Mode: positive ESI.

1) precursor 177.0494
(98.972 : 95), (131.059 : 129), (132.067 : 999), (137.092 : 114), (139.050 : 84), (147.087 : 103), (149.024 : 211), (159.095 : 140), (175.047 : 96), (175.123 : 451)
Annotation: Best ion formula, uncertain: C8H10NaO3+. A better scan would help confirm this. Some main peaks are unassigned, so the spectrum may be mixed. Observed at 347 s.

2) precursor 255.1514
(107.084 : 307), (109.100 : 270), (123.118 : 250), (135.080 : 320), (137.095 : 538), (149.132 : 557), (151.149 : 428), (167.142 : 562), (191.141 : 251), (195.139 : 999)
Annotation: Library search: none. No formula scored well. Fragments with one fitting formula: 151.149 C11H19+, 123.118 C9H15+. Observed at 331 s.

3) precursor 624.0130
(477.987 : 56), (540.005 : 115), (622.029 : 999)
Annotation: Likely inorganic or metal-containing ion. A better scan would help confirm this. Observed at 144 s.

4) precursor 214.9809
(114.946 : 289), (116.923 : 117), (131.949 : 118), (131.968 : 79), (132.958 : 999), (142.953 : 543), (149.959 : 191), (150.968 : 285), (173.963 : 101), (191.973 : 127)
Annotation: Likely inorganic or metal-containing ion. Observed at 652 s.

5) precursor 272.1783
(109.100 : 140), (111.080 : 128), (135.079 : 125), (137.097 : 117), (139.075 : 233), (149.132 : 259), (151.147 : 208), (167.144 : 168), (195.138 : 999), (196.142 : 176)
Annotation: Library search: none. Tentative formulas, best first: C13H26N3OS+ (80% of fragment height). If right, neutral C13H25N3OS, [M+H]+. If C13H26N3OS+: fragments: 167.144 C11H19O+, 151.147 C11H19+, 149.132 C11H17+, 137.097 C9H13O+, 111.080 C7H11O+, 109.100 C8H13+. Observed at 334 s.

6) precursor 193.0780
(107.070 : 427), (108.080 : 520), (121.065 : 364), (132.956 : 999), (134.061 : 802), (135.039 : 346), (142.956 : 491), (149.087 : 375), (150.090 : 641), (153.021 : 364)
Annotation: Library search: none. No formula scored well. Observed at 225 s.

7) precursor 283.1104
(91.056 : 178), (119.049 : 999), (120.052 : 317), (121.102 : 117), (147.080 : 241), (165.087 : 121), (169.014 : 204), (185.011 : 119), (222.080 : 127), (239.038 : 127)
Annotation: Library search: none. No formula scored well. Fragments with one fitting formula: 121.102 C9H13+. Observed at 339 s.

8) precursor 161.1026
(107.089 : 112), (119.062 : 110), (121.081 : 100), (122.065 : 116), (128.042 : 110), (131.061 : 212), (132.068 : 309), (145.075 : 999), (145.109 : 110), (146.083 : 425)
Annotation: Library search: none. No formula scored well. Observed at 310 s.

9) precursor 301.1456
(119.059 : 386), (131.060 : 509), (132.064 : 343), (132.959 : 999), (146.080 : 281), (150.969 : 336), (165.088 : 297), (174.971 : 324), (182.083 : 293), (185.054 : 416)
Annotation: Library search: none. No formula scored well. Fragments with one fitting formula: 146.080 C6H12NO3+, 132.064 C5H10NO3+. Observed at 239 s.

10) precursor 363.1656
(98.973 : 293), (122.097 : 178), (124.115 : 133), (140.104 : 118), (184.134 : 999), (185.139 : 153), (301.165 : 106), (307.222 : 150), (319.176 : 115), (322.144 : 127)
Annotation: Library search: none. No formula scored well. Mass differences fit CO2 to 319.176. Observed at 369 s.

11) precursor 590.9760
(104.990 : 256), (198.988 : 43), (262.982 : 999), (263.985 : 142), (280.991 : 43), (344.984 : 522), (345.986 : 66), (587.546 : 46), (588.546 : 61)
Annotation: Likely inorganic or metal-containing ion. Observed at 643 s.

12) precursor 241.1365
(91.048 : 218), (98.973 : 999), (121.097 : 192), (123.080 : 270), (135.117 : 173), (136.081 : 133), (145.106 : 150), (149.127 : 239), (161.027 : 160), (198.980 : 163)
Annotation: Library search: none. No formula scored well. Fragments with one fitting formula: 149.127 C6H17N2O2+. Observed at 292 s.

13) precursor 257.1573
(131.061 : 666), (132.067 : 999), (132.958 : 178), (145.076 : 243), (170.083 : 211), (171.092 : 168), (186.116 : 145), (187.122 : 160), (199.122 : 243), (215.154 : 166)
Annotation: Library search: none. Tentative formulas, best first: C11H21N4O3+ (68% of fragment height). Observed at 203 s.

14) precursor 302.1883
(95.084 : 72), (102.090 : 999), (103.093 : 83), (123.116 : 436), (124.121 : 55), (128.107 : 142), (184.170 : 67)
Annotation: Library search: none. Tentative formulas, best first: C14H28N3O2S+ (70% of fragment height). Observed at 50 s.

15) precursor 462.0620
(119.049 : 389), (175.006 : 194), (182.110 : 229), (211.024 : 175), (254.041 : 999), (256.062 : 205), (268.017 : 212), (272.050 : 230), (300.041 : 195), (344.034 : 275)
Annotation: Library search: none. No formula scored well. Observed at 265 s.

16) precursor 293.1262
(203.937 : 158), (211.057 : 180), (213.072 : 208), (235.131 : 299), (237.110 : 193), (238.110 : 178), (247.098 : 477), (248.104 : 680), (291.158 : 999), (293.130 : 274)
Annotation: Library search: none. No formula scored well. Mass differences fit CH3NO to 248.104. Observed at 231 s.

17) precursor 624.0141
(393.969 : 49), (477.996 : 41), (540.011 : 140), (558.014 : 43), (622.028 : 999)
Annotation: Likely inorganic or metal-containing ion. A better scan would help confirm this. Observed at 460 s.

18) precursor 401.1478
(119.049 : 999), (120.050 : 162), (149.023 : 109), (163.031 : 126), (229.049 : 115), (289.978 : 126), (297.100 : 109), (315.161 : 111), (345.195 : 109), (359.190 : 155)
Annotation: Best ion formula, uncertain: C24H21N2O4+. This ion alone may not settle the call. Observed at 317 s.
Assigned peaks: m/z 119.049 C8H7O+; m/z 149.023 C8H5O3+; m/z 229.049 C13H9O4+ loss of C11H12N2; m/z 297.100 C20H13N2O+ loss of C4H8O3

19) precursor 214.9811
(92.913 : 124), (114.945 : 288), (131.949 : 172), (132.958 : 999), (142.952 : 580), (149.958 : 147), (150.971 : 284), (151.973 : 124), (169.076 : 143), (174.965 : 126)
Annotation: Likely inorganic or metal-containing ion. A better scan would help confirm this. Observed at 89 s.

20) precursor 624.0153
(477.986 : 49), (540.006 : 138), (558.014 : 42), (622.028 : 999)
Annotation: Likely inorganic or metal-containing ion. A better scan would help confirm this. Observed at 78 s.

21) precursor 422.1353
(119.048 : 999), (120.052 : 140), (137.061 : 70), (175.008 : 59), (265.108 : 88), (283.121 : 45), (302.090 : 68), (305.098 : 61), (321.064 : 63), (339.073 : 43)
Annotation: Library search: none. Tentative formulas, best first: C19H24N3O6S+ (97% of fragment height). Observed at 339 s.

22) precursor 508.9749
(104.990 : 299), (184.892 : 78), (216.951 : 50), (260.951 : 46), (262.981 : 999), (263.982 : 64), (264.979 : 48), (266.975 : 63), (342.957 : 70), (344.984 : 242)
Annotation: Likely inorganic or metal-containing ion. A better scan would help confirm this. Observed at 644 s.

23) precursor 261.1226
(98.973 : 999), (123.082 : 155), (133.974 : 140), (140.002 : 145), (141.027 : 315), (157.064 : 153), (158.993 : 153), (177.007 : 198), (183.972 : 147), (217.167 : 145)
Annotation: Best ion formula, uncertain: C14H17N2O3+. A better scan would help confirm this. Some main peaks are unassigned, so the spectrum may be mixed. Observed at 96 s.

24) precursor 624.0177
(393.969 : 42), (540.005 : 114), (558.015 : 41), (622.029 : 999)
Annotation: Likely inorganic or metal-containing ion. A better scan would help confirm this. Observed at 402 s.

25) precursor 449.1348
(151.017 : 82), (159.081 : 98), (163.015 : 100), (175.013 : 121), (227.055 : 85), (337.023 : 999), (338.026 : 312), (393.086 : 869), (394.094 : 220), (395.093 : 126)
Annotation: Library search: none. Tentative formulas, best first: C21H25N2O7S+ (93% of fragment height). Observed at 385 s.

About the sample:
Instrument: impact
Material: sea spray aerosol
Method: injection 10 uL
Extract: aerosol headspace collection
Data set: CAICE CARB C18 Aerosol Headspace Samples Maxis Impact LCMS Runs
Tags: CAICE
